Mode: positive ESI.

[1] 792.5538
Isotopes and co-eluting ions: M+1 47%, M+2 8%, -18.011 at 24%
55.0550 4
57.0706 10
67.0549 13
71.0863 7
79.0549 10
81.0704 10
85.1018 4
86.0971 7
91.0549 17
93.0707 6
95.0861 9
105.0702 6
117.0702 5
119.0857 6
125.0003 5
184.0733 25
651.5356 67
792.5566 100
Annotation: Best ion formula, uncertain: C45H79NO8P+. Estimated probability 0.85. RT = 2.6 min.
Peak formulas, by exact mass: 55.0550 C4H7+ | 57.0706 C4H9+ | 67.0549 C5H7+ | 71.0863 C5H11+ | 79.0549 C6H7+ | 81.0704 C6H9+ | 85.1018 C6H13+ | 86.0971 C5H12N+ | 91.0549 C7H7+ | 93.0707 C7H9+ | 95.0861 C7H11+ | 105.0702 C8H9+ | 117.0702 C9H9+ | 119.0857 C9H11+ | 125.0003 C2H6O4P+ | 184.0733 C5H15NO4P+ | 651.5356 C43H71O4+ | 792.5566 precursor

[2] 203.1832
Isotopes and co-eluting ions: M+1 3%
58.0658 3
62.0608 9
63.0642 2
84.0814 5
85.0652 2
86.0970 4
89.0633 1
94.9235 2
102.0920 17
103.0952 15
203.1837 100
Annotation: The ion is C11H24NO2+. The selected precursor is its M+1 isotope peak. Estimated probability 0.98. RT = 4.9 min

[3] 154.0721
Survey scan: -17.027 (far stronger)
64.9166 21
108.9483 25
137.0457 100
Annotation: Likely formula C5H7N5O ([M+H]+, ion C5H8N5O+). Estimated probability 0.88. RT = 6.8 min.
Possible structures for C5H7N5O [M+H]+ (probability): Hydracarbazine, NNc1ccc(C(N)=O)nn1, p=0.32 | other, p=0.68
Peak formulas, by exact mass: 137.0457 C5H5N4O+

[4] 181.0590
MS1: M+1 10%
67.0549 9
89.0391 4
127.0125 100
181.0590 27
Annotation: The ion is C11H12Cl+. The selected precursor is its M+2 isotope peak. RT = 3.0 min

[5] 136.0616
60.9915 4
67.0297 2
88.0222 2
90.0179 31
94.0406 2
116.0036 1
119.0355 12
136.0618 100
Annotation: The ion is C5H6N5+. The spectrum may be mixed. RT = 6.0 min

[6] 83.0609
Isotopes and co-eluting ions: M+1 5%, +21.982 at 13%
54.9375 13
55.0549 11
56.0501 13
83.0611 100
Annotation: The ion is C4H7N2+. RT = 0.2 min

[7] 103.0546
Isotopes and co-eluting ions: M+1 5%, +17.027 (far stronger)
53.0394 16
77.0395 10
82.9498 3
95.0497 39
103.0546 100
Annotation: The ion is C8H7+. RT = 6.8 min

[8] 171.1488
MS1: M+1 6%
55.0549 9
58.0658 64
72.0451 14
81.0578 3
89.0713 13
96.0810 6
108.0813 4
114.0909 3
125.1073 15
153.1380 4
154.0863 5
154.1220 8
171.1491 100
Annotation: Likely formula C9H18N2O ([M+H]+, ion C9H19N2O+). Estimated probability 0.71. RT = 5.9 min.
Possible structures for C9H18N2O [M+H]+ (probability): 6-amino-N-cyclopropylhexanamide, NCCCCCC(=O)NC1CC1, p=0.12 | other, p=0.88
Peak formulas, by exact mass: 55.0549 C4H7+ | 58.0658 C3H8N+ | 72.0451 C3H6NO+ | 89.0713 C3H9N2O+ | 96.0810 C6H10N+ | 108.0813 C7H10N+ | 114.0909 C6H12NO+ | 125.1073 C7H13N2+ | 153.1380 C9H17N2+ | 154.1220 C9H16NO+ | 171.1491 precursor

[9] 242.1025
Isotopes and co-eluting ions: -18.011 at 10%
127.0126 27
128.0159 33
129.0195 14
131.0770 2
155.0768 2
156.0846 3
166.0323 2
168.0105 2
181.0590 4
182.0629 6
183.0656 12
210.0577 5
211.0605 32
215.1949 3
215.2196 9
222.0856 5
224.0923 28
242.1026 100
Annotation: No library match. No confident formula. Losses from the precursor: H2O to 224.0923, CH5N to 211.0605. RT = 3.0 min

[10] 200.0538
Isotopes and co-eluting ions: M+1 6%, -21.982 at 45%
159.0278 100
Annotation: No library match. No confident formula. RT = 6.7 min

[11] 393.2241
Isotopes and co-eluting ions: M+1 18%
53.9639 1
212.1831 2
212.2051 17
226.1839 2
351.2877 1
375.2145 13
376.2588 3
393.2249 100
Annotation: Likely formula C20H34O6 ([M+Na]+, ion C20H34NaO6+). RT = 3.2 min

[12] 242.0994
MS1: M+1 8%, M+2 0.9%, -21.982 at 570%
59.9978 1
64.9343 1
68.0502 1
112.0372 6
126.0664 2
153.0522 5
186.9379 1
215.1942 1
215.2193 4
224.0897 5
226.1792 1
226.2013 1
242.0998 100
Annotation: Likely pantothenic acid, CC(C)(CO)C(O)C(=O)NCCC(=O)O (C9H17NO5, [M+Na]+). Estimated probability 0.81. RT = 5.9 min.
Possible structures for C9H17NO5 [M+Na]+ (probability): pantothenic acid, CC(C)(CO)C(O)C(=O)NCCC(=O)O, p=0.81 | other, p=0.19
Peak formulas, by exact mass: 68.0502 C4H6N+ | 112.0372 C3H7NNaO2+ | 153.0522 C6H10NaO3+ | 224.0897 C9H15NNaO4+ | 242.0998 precursor

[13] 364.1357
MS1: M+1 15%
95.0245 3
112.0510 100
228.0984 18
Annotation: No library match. Formula candidates: C14H18N7O5+ (74% of fragment height). Top candidate: [M+H]+ of C14H17N7O5. Under C14H18N7O5+: fragments: 228.0984 C9H14N3O4+, 112.0510 C4H6N3O+. RT = 7.0 min

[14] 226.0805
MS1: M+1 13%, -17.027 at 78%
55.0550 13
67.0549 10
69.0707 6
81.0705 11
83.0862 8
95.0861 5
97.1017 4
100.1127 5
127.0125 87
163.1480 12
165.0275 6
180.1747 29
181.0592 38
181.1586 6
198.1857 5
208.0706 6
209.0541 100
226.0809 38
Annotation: Best ion formula, uncertain: C12H15ClNO+. The selected precursor is its M+2 isotope peak. RT = 3.1 min

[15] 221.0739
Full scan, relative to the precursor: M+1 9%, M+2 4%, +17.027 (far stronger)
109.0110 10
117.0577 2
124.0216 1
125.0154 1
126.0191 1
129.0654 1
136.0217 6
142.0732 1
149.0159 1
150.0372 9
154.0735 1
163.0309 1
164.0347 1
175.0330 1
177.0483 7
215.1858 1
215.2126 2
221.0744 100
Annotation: Likely 2-(4-Morpholinyl)benzothiazole, c1ccc2sc(N3CCOCC3)nc2c1 (C11H12N2OS, [M+H]+). Likely class: Benzothiazoles. Estimated probability 0.89. RT = 3.0 min.
Possible structures for C11H12N2OS [M+H]+ (probability): 2-(4-Morpholinyl)benzothiazole, c1ccc2sc(N3CCOCC3)nc2c1, p=0.89 | other, p=0.11
Peak formulas, by exact mass: 109.0110 C6H5S+ | 117.0577 C8H7N+• | 124.0216 C6H6NS+ | 136.0217 C7H6NS+ (*c1nc2ccccc2s1) | 150.0372 C8H8NS+ | 175.0330 C9H7N2S+ | 177.0483 C9H9N2S+ | 221.0744 precursor

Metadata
Source: Mus musculus
Mass spectrometer: Thermo Q Exactive HF hybrid Orbitrap
Sample metadata: material: Retina; health: normal control; method: HILIC; SeQuant ZIC-pHILIC (150 x 2.1mm, 5um); extract: 80% methanol; time: postnatal day 10; strain: C57BL/6J; treatment: vehicle (PBS)
Dataset: Postnatal hyperglycemia alters amino acid profile in retinas
